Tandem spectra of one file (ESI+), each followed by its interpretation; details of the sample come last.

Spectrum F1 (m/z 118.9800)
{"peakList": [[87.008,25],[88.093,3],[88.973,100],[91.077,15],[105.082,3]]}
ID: Likely inorganic or metal-containing ion. A better scan would help confirm this. Confidence 0.78. RT 784 s.

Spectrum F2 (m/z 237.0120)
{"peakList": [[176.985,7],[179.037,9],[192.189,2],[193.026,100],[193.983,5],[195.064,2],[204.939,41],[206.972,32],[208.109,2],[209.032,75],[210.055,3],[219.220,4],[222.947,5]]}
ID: Likely inorganic or metal-containing ion. A better scan would help confirm this. Confidence 0.78. RT 784 s.

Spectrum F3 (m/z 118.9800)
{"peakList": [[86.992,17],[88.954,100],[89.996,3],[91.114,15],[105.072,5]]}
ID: Likely inorganic or metal-containing ion. A better scan would help confirm this. Confidence 0.78. RT 785 s.

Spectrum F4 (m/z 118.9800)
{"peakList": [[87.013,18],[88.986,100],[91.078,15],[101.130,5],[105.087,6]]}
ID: Likely inorganic or metal-containing ion. A better scan would help confirm this. Confidence 0.78. RT 787 s.

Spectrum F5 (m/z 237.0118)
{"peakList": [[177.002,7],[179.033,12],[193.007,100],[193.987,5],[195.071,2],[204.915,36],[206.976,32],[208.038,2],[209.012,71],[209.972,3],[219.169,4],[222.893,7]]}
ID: Likely inorganic or metal-containing ion. A better scan would help confirm this. Confidence 0.78. RT 787 s.

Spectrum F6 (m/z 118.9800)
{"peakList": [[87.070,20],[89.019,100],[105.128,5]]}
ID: Likely inorganic or metal-containing ion. A better scan would help confirm this. Confidence 0.78. RT 788 s.

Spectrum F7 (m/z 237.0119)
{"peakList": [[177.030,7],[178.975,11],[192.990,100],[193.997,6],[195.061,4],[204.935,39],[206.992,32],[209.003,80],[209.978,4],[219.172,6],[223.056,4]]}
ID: Likely inorganic or metal-containing ion. A better scan would help confirm this. Confidence 0.78. RT 788 s.

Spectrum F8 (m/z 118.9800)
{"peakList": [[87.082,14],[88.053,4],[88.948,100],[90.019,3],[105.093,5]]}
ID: Likely inorganic or metal-containing ion. A better scan would help confirm this. Confidence 0.78. RT 789 s.

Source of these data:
Sample origin: Homo sapiens
Mass spectrometer: LTQ Orbitrap Velos (Thermo Scientific)
Material: maternal plasma
Dataset: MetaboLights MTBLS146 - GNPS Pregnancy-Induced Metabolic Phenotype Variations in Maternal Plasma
Keywords: Homo sapiens
Repository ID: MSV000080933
